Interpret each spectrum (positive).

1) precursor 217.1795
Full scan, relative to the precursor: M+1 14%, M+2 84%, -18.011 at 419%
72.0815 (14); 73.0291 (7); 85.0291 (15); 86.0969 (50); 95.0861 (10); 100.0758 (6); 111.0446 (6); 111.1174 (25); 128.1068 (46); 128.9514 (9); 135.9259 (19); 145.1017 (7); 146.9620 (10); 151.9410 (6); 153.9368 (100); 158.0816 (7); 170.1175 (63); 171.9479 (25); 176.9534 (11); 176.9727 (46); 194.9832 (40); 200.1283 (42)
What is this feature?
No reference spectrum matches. Formula: undetermined. Small ions: 111.1174 C8H15+, 73.0291 C3H5O2+. Retention time: 11.9 min. Collision energy 30.

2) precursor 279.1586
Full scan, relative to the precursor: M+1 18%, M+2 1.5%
57.0706 (28) C4H9+; 149.0232 (100) C8H5O3+; 150.0266 (5); 167.0337 (2)
What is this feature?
Tentatively Dibutyl phthalate, CCCCOC(=O)c1ccccc1C(=O)OCCCC or a related isomer (C16H22O4, [M+H]+). Class: Benzene and substituted derivatives. Retention time: 11.9 min. Collision energy 30.
Ranked candidates for C16H22O4 [M+H]+: Dibutyl phthalate, CCCCOC(=O)c1ccccc1C(=O)OCCCC 55%; Diisobutyl phthalate, CC(C)COC(=O)c1ccccc1C(=O)OCC(C)C 11%; not listed 34%

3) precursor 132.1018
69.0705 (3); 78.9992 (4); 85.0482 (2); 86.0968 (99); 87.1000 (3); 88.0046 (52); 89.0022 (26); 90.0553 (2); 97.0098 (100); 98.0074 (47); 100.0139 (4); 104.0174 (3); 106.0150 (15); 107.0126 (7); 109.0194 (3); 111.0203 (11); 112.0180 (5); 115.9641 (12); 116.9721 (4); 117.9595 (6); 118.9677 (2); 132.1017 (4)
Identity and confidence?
The ion is C6H14NO2+. Some main peaks are unassigned, so the spectrum may be mixed. The spectrum may be mixed. Retention time: 12.0 min. Collision energy 30.

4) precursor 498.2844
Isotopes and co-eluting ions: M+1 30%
57.0705 (9) C4H9+; 60.0451 (6) C2H6NO+; 71.0860 (8) C5H11+; 81.0703 (5) C6H9+; 83.0859 (6) C6H11+; 85.1013 (7) C6H13+; 86.0969 (7) C5H12N+; 88.0397 (49) C3H6NO2+; 95.0858 (8) C7H11+; 98.9844 (5) H4O4P+; 104.1072 (9) C5H14NO+; 106.0500 (22) C3H8NO3+; 109.1013 (6) C8H13+; 155.0102 (30) C3H8O5P+; 173.0210 (10) C3H10O6P+; 184.0732 (98) C5H15NO4P+; 185.0767 (29); 186.0775 (6); 239.2364 (7); 313.2732 (100) C19H37O3+; 314.2770 (14); 326.2677 (9)
Identity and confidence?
A weak lead: LPS 16:0, C22H44NO9P, [M+H]+. Retention time: 12.0 min. Collision energy 30.

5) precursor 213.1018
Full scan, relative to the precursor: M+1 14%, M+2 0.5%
69.0704 (1) C5H9+; 81.0703 (2) C6H9+; 83.0859 (1); 85.0652 (1) C5H9O+; 92.0498 (4) C6H6N+; 95.0858 (4); 97.0650 (1) C6H9O+; 107.0605 (1) C6H7N2+; 109.1011 (1); 113.0963 (1); 131.9297 (1); 133.1011 (1); 135.0552 (2) C7H7N2O+ (loss of C6H6); 136.0630 (11) C7H8N2O+•; 149.9403 (2); 161.1324 (2); 168.0802 (1) C12H10N+ (loss of CH3NO); 179.1434 (1); 183.0918 (1) C12H11N2+ (loss of CH2O); 184.0995 (1) C12H12N2+•; 185.1078 (2) C12H13N2+ (loss of CO); 213.1020 (100) C13H13N2O+ precursor
What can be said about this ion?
Tentatively N-(4-anilinophenyl)formamide, O=CNc1ccc(Nc2ccccc2)cc1 (C13H12N2O, [M+H]+). Class: Benzene and substituted derivatives. Retention time: 12.0 min. Collision energy 30.
Ranked candidates for C13H12N2O [M+H]+: N-(4-anilinophenyl)formamide, O=CNc1ccc(Nc2ccccc2)cc1 69%; not listed 31%

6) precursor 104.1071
56.0502 (1); 58.0658 (69) C3H8N+ dimethyliminium; 59.0692 (2); 60.0815 (14) C3H10N+ protonated trimethylamine; 61.0113 (2); 61.0404 (1); 69.0341 (3); 75.0640 (1); 86.0323 (1); 86.0604 (5); 87.0444 (15); 95.0493 (1); 104.1072 (100) C5H14NO+ precursor
What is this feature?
Choline, C[N+](C)(C)CCO; C5H14NO, [M]+. No standard was run. Class: Organonitrogen compounds. This scan alone may not settle the call. The spectrum may be mixed. Retention time: 11.9 min. Collision energy 30.
Ranked candidates for C5H14NO [M]+: Choline, C[N+](C)(C)CCO 91%; not listed 9%

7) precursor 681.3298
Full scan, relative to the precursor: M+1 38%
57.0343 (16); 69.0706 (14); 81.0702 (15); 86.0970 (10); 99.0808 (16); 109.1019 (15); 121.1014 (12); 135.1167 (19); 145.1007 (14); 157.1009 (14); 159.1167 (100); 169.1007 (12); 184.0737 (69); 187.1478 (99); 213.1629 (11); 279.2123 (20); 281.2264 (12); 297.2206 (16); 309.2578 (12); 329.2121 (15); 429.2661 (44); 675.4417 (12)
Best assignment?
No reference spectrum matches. Formula: undetermined. Small ions: 159.1167 C12H15+, 157.1009 C12H13+, 135.1167 C10H15+, 121.1014 C9H13+, 109.1019 C8H13+, 99.0808 C6H11O+, 86.0970 C5H12N+, 81.0702 C6H9+. Retention time: 12.0 min. Collision energy 30.

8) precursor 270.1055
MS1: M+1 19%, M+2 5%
149.0290 (1); 178.0559 (2) C9H10N2S+•; 184.0994 (4) C12H12N2+•; 185.1063 (2); 203.1031 (1); 225.0837 (1); 227.0624 (1); 240.0715 (2) C14H12N2S+•; 255.0822 (12) C14H13N3S+•; 256.0857 (1); 270.1056 (100) C15H16N3S+ precursor
What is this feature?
Tentative composition C15H16N3S+. Retention time: 12.0 min. Collision energy 30.

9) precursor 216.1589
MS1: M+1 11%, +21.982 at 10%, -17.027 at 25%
69.0707 (7) C5H9+; 72.0815 (4); 74.0973 (9) C4H12N+; 83.0860 (4); 86.0969 (60) C5H12N+; 95.0861 (7) C7H11+; 109.1013 (3); 128.0709 (3); 128.1070 (94) C7H14NO+ (loss of C4H8O2); 129.1106 (3); 133.9302 (18); 151.9400 (100); 152.9384 (6); 169.9510 (24); 170.0823 (3); 170.1174 (95) C9H16NO2+ (loss of C2H6O); 171.1204 (3); 174.1491 (16) C9H20NO2+ (loss of C2H2O); 174.9561 (16); 192.9680 (3); 197.0616 (2); 198.1128 (7)
What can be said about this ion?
The ion is C11H22NO3+. Retention time: 11.9 min. Collision energy 30.

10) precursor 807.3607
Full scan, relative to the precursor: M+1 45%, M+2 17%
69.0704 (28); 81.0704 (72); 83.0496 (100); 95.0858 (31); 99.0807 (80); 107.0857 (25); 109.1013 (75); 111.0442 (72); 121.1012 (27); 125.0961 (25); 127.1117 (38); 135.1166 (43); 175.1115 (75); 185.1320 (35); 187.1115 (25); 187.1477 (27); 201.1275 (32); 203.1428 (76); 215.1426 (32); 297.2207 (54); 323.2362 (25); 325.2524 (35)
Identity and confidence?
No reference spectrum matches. Formula: undetermined. Small ions: 135.1166 C10H15+, 127.1117 C8H15O+, 125.0961 C8H13O+, 121.1012 C9H13+, 111.0442 C6H7O2+, 109.1013 C8H13+, 107.0857 C8H11+, 99.0807 C6H11O+, 95.0858 C7H11+, 83.0496 C5H7O+, 81.0704 C6H9+, 69.0704 C5H9+. Retention time: 11.9 min. Collision energy 30.

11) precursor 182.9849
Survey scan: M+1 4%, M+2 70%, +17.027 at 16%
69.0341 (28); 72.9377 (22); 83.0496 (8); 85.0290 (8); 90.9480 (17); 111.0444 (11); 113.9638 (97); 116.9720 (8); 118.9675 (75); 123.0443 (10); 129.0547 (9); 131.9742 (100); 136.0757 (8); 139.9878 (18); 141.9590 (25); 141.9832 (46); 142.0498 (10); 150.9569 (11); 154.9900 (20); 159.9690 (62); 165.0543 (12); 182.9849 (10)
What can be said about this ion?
Reads as inorganic or metal-containing ion. Retention time: 11.9 min. Collision energy 30.

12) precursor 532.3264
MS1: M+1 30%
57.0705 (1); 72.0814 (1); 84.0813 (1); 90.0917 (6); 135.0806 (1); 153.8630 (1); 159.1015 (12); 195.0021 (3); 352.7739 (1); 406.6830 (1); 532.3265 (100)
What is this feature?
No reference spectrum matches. Formula: undetermined. Small ions: 159.1015 C8H15O3+, 135.0806 C9H11O+, 90.0917 C4H12NO+, 84.0813 C5H10N+, 72.0814 C4H10N+, 57.0705 C4H9+. Retention time: 12.0 min. Collision energy 30.

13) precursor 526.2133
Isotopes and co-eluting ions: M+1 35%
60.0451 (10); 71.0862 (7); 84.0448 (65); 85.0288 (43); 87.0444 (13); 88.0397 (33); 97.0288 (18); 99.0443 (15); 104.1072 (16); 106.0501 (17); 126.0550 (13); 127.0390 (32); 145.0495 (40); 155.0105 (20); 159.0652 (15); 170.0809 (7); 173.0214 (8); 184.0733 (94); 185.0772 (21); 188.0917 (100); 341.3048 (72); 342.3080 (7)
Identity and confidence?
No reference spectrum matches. Formula: undetermined. Small ions: 127.0390 C6H7O3+, 126.0550 C6H8NO2+, 106.0501 C3H8NO3+, 104.1072 C5H14NO+, 99.0443 C5H7O2+, 97.0288 C5H5O2+, 88.0397 C3H6NO2+, 87.0444 C4H7O2+, 85.0288 C4H5O2+, 84.0448 C4H6NO+, 71.0862 C5H11+, 60.0451 C2H6NO+. Commonly read as 104.1072 (choline), 84.0448 (glutamate or glutamine fragment), though other structures fit. Retention time: 11.9 min. Collision energy 30.

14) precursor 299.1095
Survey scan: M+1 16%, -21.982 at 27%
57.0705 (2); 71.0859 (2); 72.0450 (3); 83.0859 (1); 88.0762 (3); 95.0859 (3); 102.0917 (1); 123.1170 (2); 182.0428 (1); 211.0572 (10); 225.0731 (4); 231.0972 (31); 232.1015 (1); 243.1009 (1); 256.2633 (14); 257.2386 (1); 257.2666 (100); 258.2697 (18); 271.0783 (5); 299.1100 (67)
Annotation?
The ion is C12H20NaO7+. Some main peaks are unassigned, so the spectrum may be mixed. Retention time: 12.0 min. Collision energy 30.

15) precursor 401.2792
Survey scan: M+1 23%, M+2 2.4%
244.1202 (7); 257.1281 (19) C15H17N2O2+; 258.1313 (2); 288.1465 (100) C16H20N2O3+•; 289.1505 (11); 325.2275 (5) C21H29N2O+ (loss of C3H8O2); 356.2453 (67) C22H32N2O2+•; 357.2486 (9); 401.2792 (19) C24H37N2O3+ precursor
Identity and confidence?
Tentative composition C24H37N2O3+. Retention time: 11.9 min. Collision energy 30.

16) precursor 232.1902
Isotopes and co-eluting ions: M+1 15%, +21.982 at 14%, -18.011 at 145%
55.0550 (32) C4H7+; 57.0706 (30) C4H9+; 67.0549 (21) C5H7+; 69.0705 (94) C5H9+; 71.0861 (15) C5H11+; 72.0450 (44) C3H6NO+; 81.0703 (34) C6H9+; 83.0860 (100) C6H11+; 86.0604 (25) C4H8NO+; 93.0702 (27) C7H9+; 95.0859 (35) C7H11+; 97.0651 (29) C6H9O+; 97.1015 (19) C7H13+; 100.0761 (25) C5H10NO+; 107.0857 (21) C8H11+; 109.1014 (16) C8H13+; 111.0807 (20) C7H11O+; 114.0916 (19) C6H12NO+; 121.1013 (15) C9H13+; 128.1071 (15) C7H14NO+; 149.1322 (15) C11H17+ (loss of CH9NO3); 174.1276 (23)
What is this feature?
C12H26NO3+; most likely C12H25NO3 as [M+H]+. No structure assigned. Retention time: 12.0 min. Collision energy 30.

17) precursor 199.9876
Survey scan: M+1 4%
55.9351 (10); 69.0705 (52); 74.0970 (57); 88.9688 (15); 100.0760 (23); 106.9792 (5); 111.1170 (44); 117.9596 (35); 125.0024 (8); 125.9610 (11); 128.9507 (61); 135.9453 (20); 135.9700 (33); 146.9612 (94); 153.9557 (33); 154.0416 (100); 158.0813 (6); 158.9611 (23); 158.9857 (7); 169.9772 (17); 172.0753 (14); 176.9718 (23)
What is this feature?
Likely iron adduct ion: FeC5H8N2O3+. This scan alone may not settle the call. Retention time: 11.9 min. Collision energy 30.

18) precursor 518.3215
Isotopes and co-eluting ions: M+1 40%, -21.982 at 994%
84.0814 (3); 86.0968 (22) C5H12N+; 91.0579 (4); 102.0919 (4); 104.1076 (14) C5H14NO+; 146.9816 (100) C2H5NaO4P+; 167.0556 (6); 184.0739 (15); 210.2408 (3); 299.0631 (17); 313.2734 (51) C19H37O3+; 314.2763 (4); 344.9746 (6); 361.1911 (7); 417.2544 (4); 459.2506 (14) C21H41NaO7P+ (loss of C3H9N)
Which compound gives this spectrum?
Likely the lipid LPC 16:0 (C24H50NO7P, [M+Na]+). Retention time: 11.9 min. Collision energy 30.

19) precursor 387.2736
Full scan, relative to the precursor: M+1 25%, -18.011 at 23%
67.0548 (24) C5H7+; 69.0704 (28) C5H9+; 81.0703 (35) C6H9+; 83.0859 (17) C6H11+; 85.1016 (34) C6H13+; 93.0701 (67) C7H9+; 95.0859 (63) C7H11+; 107.0493 (18) C7H7O+; 109.1012 (17) C8H13+; 113.0962 (89) C7H13O+; 121.1014 (69) C9H13+; 129.9913 (18); 139.1115 (70) C9H15O+; 147.1174 (17) C11H15+; 149.0953 (20); 185.1179 (23) C10H17O3+; 230.0750 (18); 277.2152 (100); 281.9739 (20); 295.2267 (26) C18H31O3+ (loss of C3H8O3); 302.0947 (19); 385.3043 (19)
Best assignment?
C21H39O6+; most likely C21H38O6 as [M+H]+. No structure assigned. Retention time: 12.0 min. Collision energy 30.

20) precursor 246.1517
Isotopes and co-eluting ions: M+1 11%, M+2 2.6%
55.0186 (8) C3H3O+; 57.0706 (11) C4H9+ from *CCCC; 58.9956 (6) C2H3S+; 67.0548 (19) C5H7+; 69.0704 (22) C5H9+; 76.0221 (16) C2H6NS+; 81.0703 (40) C6H9+; 83.0859 (15) C6H11+; 86.9902 (15) C3H3OS+; 87.0267 (37) C4H7S+; 97.1016 (5) C7H13+; 101.0421 (15) C5H9S+; 105.0006 (11) C3H5O2S+; 116.0530 (6) C5H10NS+; 123.1169 (13) C9H15+; 142.1589 (100) C9H20N+; 157.1042 (9) C9H17S+ (loss of C3H7NO2); 183.1204 (6) C11H19S+ (loss of CH5NO2); 200.1466 (54) C11H22NS+ (loss of CH2O2); 229.1253 (91) C12H21O2S+ (loss of NH3); 230.1289 (6); 246.1521 (69) C12H24NO2S+ precursor
Which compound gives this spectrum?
Likely 2-octyl-1,3-thiazolidine-4-carboxylic acid, CCCCCCCCC1NC(C(=O)O)CS1 (C12H23NO2S, [M+H]+). Class: Carboxylic acids and derivatives. Retention time: 11.9 min. Collision energy 30.
Ranked candidates for C12H23NO2S [M+H]+: 2-octyl-1,3-thiazolidine-4-carboxylic acid, CCCCCCCCC1NC(C(=O)O)CS1 70%; not listed 30%

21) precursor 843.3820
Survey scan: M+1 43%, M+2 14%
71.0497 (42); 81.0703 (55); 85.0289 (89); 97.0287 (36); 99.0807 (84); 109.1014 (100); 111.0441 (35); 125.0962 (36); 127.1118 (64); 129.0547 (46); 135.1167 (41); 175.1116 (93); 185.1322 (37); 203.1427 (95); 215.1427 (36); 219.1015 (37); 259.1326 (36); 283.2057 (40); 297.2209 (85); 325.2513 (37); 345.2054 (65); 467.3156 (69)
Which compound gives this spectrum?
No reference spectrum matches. Formula: undetermined. Small ions: 135.1167 C10H15+, 129.0547 C6H9O3+, 127.1118 C8H15O+, 125.0962 C8H13O+, 111.0441 C6H7O2+, 109.1014 C8H13+, 99.0807 C6H11O+, 97.0287 C5H5O2+, 85.0289 C4H5O2+, 81.0703 C6H9+, 71.0497 C4H7O+. Retention time: 11.9 min. Collision energy 30.

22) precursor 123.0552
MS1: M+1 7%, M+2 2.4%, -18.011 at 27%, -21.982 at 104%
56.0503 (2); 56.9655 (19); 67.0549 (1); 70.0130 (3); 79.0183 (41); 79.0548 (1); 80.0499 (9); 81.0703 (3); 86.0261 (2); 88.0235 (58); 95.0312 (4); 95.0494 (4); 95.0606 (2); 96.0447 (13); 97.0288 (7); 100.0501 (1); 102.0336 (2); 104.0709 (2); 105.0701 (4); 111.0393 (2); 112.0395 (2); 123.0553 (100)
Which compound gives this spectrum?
C6H7N2O+; most likely C6H6N2O as [M+H]+. No structure assigned. Retention time: 11.9 min. Collision energy 30.

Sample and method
Organism: Mus musculus
MS platform: Thermo Q Exactive Orbitrap
Treatment: unilateral ischemia-reperfusion (UIR)
Strain: C57BL/6
Time: day 21 after surgery
Material: kidney
Method: positive mode
Sample: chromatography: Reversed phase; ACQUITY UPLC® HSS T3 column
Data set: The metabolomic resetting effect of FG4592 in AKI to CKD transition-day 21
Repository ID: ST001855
